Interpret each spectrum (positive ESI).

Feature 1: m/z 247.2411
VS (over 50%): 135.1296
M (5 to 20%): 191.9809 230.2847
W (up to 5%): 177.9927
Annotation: Ion formula C18H31+; adduct and structure open. A better scan would help confirm this. Some main peaks are unassigned, so the spectrum may be mixed. Observed at 25.9 min.

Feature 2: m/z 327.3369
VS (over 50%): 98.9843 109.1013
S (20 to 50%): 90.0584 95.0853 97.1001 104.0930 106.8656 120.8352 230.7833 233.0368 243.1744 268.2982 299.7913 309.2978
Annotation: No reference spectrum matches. Formula: undetermined. By mass alone: 109.1013 C8H13+, 95.0853 C7H11+. Observed at 25.9 min.

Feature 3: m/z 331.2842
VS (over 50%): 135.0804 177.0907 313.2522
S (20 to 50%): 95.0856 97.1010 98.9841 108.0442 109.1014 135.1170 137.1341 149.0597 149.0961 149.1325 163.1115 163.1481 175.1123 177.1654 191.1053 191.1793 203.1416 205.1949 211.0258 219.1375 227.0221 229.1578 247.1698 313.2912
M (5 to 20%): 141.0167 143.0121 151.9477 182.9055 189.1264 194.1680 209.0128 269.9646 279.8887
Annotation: Ion C19H39O4+, likely [M+H]+ of C19H38O4; structure open. Observed at 25.9 min.

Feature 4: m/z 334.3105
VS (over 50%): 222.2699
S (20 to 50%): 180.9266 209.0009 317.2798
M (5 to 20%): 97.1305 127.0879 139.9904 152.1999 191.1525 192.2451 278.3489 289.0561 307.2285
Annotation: Ion formula C22H40NO+; adduct and structure open. A better scan would help confirm this. Some main peaks are unassigned, so the spectrum may be mixed. Observed at 26.0 min.

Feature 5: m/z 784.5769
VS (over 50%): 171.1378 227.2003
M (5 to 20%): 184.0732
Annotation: [M+NH4]+ of C40H78O13; probably CCCCCCCCCCCC(=O)OCCOCCOCCOCCOCCOCCOCCOCCOCCOCCOC(=O)CCCCCCC or a near isomer. Class: Glycerolipids. Observed at 26.3 min.
Peak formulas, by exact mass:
- m/z 171.1378 C10H19O2+
- m/z 184.0732 C9H12O4+•
- m/z 227.2003 C14H27O2+
Candidates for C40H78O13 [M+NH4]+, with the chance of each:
- CCCCCCCCCCCC(=O)OCCOCCOCCOCCOCCOCCOCCOCCOCCOCCOC(=O)CCCCCCC 72%
- CCCCCCCCCCCC(=O)OCCOCCOCCOCCOCCOCCOCCOCCOCCOCCOC(=O)C(CC)CCCC 5%
- not listed 23%

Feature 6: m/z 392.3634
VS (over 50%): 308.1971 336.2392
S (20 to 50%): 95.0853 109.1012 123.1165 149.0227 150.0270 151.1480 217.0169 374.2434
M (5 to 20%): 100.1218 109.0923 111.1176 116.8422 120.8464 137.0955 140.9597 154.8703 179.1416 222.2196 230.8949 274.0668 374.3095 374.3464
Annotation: Best ion formula, uncertain: C24H46N3O+. A better scan would help confirm this. Observed at 26.4 min.

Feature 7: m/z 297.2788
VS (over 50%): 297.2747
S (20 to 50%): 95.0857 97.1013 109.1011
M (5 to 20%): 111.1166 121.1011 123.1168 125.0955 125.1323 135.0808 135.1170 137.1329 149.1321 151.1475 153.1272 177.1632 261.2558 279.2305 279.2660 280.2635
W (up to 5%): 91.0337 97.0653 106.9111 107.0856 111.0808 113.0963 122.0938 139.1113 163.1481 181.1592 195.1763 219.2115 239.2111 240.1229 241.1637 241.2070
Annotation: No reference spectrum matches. Formula candidates: C19H37O2+, score 0.92. The first would be C19H36O2 as [M+H]+. If C19H37O2+: fragments: 219.2115 C16H27+, 181.1592 C12H21O+, 163.1481 C12H19+, 153.1272 C10H17O+, 151.1475 C11H19+, 149.1321 C11H17+, 139.1113 C9H15O+, 137.1329 C10H17+, 135.1170 C10H15+, 125.1323 C9H17+, 125.0955 C8H13O+, 123.1168 C9H15+, 121.1011 C9H13+, 113.0963 C7H13O+, 111.1166 C8H15+, 111.0808 C7H11O+, 109.1011 C8H13+, 107.0856 C8H11+, 97.1013 C7H13+, 97.0653 C6H9O+, 95.0857 C7H11+. Observed at 26.5 min.

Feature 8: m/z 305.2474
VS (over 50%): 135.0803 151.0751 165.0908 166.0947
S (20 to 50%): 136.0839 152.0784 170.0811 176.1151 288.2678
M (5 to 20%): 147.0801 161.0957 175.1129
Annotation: Ion formula C20H33O2+; adduct and structure open. Observed at 26.7 min.

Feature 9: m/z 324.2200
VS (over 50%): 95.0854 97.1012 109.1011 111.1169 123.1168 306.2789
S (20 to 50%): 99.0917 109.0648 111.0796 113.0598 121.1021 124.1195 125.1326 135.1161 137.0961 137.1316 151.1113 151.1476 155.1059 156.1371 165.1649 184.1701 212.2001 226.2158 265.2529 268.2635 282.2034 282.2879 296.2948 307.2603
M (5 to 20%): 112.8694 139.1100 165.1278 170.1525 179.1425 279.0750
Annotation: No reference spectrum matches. Formula candidates: C15H34NO4S+, score 0.13. By mass alone: 151.1476 C11H19+, 137.1316 C10H17+, 135.1161 C10H15+, 125.1326 C9H17+, 123.1168 C9H15+, 111.1169 C8H15+, 109.1011 C8H13+, 99.0917 C5H11N2+, 97.1012 C7H13+, 95.0854 C7H11+. Observed at 26.7 min.

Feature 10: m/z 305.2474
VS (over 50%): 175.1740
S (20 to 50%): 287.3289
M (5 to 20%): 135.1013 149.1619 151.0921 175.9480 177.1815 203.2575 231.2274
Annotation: Ion formula C20H33O2+; adduct and structure open. A better scan would help confirm this. Some main peaks are unassigned, so the spectrum may be mixed. Observed at 26.8 min.

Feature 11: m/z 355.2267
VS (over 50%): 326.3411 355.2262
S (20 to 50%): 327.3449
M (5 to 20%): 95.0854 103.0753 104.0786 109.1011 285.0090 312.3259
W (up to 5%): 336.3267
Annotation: Best ion formula, uncertain: C23H31O3+. A better scan would help confirm this. Observed at 26.9 min.

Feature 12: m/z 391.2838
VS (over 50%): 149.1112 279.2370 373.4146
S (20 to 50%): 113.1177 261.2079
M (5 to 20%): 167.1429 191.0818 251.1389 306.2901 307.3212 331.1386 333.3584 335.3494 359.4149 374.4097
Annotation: Ion formula C24H39O4+; adduct and structure open. A better scan would help confirm this. Some main peaks are unassigned, so the spectrum may be mixed. Observed at 26.9 min.

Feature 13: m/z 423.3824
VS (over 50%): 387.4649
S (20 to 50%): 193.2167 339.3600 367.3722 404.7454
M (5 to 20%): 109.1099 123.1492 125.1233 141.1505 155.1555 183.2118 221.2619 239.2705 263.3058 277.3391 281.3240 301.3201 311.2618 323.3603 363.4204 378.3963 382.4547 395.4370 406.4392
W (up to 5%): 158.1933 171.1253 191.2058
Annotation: Ion formula C27H51O3+; adduct and structure open. A better scan would help confirm this. Some main peaks are unassigned, so the spectrum may be mixed. Observed at 27.1 min.

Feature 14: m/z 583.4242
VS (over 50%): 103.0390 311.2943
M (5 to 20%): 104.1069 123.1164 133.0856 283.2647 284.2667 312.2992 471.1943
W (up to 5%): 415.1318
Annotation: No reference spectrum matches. Formula: undetermined. By mass alone: 123.1164 C9H15+, 104.1069 C5H14NO+, 103.0390 C4H7O3+. Observed at 27.1 min.

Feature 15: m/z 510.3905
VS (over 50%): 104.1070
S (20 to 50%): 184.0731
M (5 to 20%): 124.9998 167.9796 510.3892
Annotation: Likely the lipid LPC O-18:0 (C26H56NO6P, [M+H]+). Observed at 27.3 min.
Peak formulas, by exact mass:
- m/z 104.1070 C5H14NO+
- m/z 124.9998 C2H6O4P+
- m/z 184.0731 C5H15NO4P+
- m/z 510.3892 C26H57NO6P+ precursor

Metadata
Organism or sample type: Homo sapiens
Mass spectrometer: LTQ Orbitrap Velos
Sample metadata: method: lipidomics LC-MS/MS positive mode, HSS T3 column, LTQ Orbitrap Velos; material: primary human airway epithelial cells; time: 12 h; treatment: icMERS-CoV infection
Dataset: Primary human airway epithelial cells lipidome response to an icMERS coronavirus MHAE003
